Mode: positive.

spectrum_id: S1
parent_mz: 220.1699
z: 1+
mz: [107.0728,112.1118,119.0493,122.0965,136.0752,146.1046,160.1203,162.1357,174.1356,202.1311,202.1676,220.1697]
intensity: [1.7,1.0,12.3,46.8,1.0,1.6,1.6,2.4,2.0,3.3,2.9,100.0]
annotation: [null,null,"C8H7O+","C8H12N+ loss of C6H10O",null,null,null,null,null,null,null,"C14H22NO+ (precursor)"]
-> Ion C14H22NO+, likely [M+H]+ of C14H21NO; structure open. Likely class: Benzene and substituted derivatives. A better scan would help confirm this. Observed at 591 s.

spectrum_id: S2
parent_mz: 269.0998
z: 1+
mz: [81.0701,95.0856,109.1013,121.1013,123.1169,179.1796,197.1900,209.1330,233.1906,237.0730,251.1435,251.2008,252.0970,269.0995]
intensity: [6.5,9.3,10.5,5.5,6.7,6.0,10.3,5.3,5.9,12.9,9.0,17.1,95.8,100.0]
annotation: ["C6H9+","C7H11+",null,"C9H13+",null,null,null,"C16H17+ loss of COS",null,"C16H13S+ loss of CH4O",null,null,"C17H16S+•","C17H17OS+ (precursor)"]
-> [M+H]+ of C17H16OS; a weak lead is 2,4-Diethyl-thioxanthen-9-one, CCc1cc(CC)c2sc3ccccc3c(=O)c2c1 or something close to it. The call may need more than this one scan. Observed at 596 s.
Chance of each structure for C17H16OS [M+H]+: 2,4-Diethyl-thioxanthen-9-one, CCc1cc(CC)c2sc3ccccc3c(=O)c2c1: 0.30; none of these: 0.70

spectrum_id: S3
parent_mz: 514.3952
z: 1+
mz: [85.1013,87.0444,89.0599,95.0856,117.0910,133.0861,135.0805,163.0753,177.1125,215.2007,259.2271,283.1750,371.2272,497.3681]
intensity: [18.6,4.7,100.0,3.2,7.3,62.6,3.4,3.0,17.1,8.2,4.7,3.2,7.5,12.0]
annotation: ["C6H13+","C4H7O2+","C4H9O2+",null,"C6H13O2+","C6H13O3+",null,null,"C8H17O4+","C13H27O2+","C15H31O3+",null,"C16H35O9+","C25H53O9+ loss of NH3"]
-> [M+NH4]+ of C25H52O9; best candidate, uncertain: CCCCCCCCCOCCOCCOCCOCCOCCOCCOCCOCCO. Likely class: Organooxygen compounds. Observed at 605 s.
Chance of each structure for C25H52O9 [M+NH4]+: CCCCCCCCCOCCOCCOCCOCCOCCOCCOCCOCCO: 0.63; none of these: 0.37

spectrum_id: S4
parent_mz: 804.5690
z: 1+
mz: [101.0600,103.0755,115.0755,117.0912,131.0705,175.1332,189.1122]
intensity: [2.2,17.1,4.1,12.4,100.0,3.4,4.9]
annotation: [null,"C5H11O2+","C6H11O2+","C6H13O2+","C6H11O3+",null,"C9H17O4+"]
-> Ion C39H82NO15+, likely [M+NH4]+ of C39H78O15; structure open. Observed at 610 s.
Chance of each structure for C39H78O15 [M+NH4]+: CC(O)COC(C)COC(C)COC(C)COC(C)COC(C)COC(C)COC(C)COC(C)COC(C)COC(C)COC(C)COC(C)C(=O)O (in silico): 0.07; CC(O)COC(C)COC(C)COC(C)COC(C)COC(C)COC(C)COC(C)COC(C)COC(C)COC(C)COC(C)COCCC(=O)O: 0.06; none of these: 0.87

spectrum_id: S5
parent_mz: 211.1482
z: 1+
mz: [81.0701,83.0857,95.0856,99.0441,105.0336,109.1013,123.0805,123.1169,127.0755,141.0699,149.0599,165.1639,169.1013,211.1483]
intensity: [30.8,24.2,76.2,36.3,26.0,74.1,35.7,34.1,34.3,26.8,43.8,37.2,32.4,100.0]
annotation: ["C6H9+","C6H11+","C7H11+",null,null,"C8H13+",null,"C9H15+ loss of C7H4",null,"C11H9+ loss of C5H10",null,null,"C13H13+ loss of C3H6","C16H19+ (precursor)"]
-> Best ion formula, uncertain: C16H19+. Observed at 612 s.

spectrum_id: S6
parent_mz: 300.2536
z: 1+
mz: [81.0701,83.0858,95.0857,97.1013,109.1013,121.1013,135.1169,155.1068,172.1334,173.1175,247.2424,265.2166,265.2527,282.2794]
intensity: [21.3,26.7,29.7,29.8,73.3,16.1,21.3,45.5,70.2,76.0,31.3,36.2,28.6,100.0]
annotation: ["C6H9+","C6H11+","C7H11+","C7H13+","C8H13+","C9H13+","C10H15+","C9H15O2+","C9H18NO2+","C9H17O3+",null,"C17H29O2+ loss of H2O + NH3",null,null]
-> Composition C17H34NO3+; not identified further. Observed at 614 s.

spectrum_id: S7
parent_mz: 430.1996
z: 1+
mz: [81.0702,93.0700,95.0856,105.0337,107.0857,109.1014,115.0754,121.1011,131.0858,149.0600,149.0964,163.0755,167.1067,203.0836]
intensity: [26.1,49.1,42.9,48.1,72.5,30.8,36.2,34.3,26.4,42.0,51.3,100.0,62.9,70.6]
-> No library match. Candidate ion formulas, none certain: C20H33NO7P+, score 0.30. Small ions: 149.0964 C10H13O+, 131.0858 C10H11+, 121.1011 C9H13+, 115.0754 C6H11O2+, 109.1014 C8H13+, 107.0857 C8H11+, 95.0856 C7H11+, 93.0700 C7H9+, 81.0702 C6H9+. Observed at 614 s.

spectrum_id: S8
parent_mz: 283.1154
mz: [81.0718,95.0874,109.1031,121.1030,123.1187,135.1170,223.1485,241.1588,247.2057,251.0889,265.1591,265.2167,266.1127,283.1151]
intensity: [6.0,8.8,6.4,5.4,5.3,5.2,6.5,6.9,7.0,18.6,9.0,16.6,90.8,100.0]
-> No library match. Candidate ion formulas, none certain: C18H19OS+, score 0.42. Neutral losses: CH4O to 251.0889. Observed at 617 s.

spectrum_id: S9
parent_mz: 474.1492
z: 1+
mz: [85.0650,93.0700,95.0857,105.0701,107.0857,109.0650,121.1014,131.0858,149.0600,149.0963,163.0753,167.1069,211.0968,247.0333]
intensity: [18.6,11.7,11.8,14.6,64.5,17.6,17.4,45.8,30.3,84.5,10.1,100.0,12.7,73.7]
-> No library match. No confident formula. Small ions: 167.1069 C10H15O2+, 149.0963 C10H13O+, 131.0858 C10H11+, 121.1014 C9H13+, 109.0650 C7H9O+, 107.0857 C8H11+, 105.0701 C8H9+, 95.0857 C7H11+, 93.0700 C7H9+, 85.0650 C5H9O+. Observed at 620 s.

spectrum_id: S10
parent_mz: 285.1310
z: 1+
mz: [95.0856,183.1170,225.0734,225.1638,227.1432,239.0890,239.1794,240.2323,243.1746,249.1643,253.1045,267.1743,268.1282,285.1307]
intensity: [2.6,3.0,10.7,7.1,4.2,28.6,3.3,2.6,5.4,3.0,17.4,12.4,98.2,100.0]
annotation: [null,null,"C15H13S+ loss of C3H8O","C17H21+ loss of COS","C16H19O+ loss of C2H2S","C16H15S+ loss of C2H6O",null,null,null,null,"C17H17S+ loss of CH4O",null,"C18H20S+•","C18H21OS+ (precursor)"]
-> Best ion formula, uncertain: C18H21OS+. Observed at 626 s.

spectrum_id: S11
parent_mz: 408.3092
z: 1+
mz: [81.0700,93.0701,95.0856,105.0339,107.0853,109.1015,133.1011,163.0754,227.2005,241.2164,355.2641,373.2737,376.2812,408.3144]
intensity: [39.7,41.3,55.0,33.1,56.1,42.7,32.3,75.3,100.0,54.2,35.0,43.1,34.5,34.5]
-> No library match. No confident formula. Small ions: 133.1011 C10H13+, 109.1015 C8H13+, 107.0853 C8H11+, 95.0856 C7H11+, 93.0701 C7H9+, 81.0700 C6H9+. Observed at 643 s.

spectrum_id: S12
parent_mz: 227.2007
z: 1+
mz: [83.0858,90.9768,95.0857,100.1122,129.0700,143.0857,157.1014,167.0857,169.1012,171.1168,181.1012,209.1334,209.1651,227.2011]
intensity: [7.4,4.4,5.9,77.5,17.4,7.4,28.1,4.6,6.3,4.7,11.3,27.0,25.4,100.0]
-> Best ion formula, uncertain: C14H27O2+. Possibly formed in the source. Observed at 644 s.

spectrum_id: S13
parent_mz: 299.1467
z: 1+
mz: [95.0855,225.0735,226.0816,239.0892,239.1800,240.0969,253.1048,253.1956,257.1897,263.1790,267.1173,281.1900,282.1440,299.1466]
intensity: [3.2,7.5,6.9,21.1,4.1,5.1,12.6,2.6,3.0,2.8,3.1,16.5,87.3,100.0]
annotation: [null,"C15H13S+ loss of C4H10O",null,"C16H15S+ loss of C3H8O","C18H23+ loss of COS",null,"C17H17S+ loss of C2H6O",null,null,null,null,null,"C19H22S+•","C19H23OS+ (precursor)"]
-> Ion C19H23OS+, likely [M+H]+ of C19H22OS; structure open. Observed at 645 s.

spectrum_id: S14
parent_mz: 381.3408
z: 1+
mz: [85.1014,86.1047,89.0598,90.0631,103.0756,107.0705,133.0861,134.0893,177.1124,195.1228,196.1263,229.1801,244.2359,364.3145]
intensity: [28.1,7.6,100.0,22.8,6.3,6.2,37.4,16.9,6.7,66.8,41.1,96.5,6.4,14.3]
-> Likely 3,6,9,12-Tetraoxatetracosan-1-ol, CCCCCCCCCCCCOCCOCCOCCOCCO or a close isomer (C20H42O5, [M+NH4]+). Likely class: Organooxygen compounds. What was isolated is the M+1 isotope of that ion. Observed at 655 s.

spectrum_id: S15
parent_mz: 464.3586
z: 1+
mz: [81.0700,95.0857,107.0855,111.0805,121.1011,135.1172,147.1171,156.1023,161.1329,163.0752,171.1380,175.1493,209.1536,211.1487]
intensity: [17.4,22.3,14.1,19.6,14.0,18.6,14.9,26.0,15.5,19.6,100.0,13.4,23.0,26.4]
annotation: ["C6H9+","C7H11+","C8H11+","C7H11O+","C9H13+","C10H15+","C11H15+","C8H14NO2+","C12H17+","C10H11O2+","C10H19O2+",null,"C13H21O2+","C16H19+"]
-> Composition C24H50NO7+; not identified further. A better scan would help confirm this. Observed at 669 s.

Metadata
MS platform: Q Exactive
Run type: blank
Study: Moorea2021 Diel PearlJam Recharge
Tags: Coral reefs, DOM
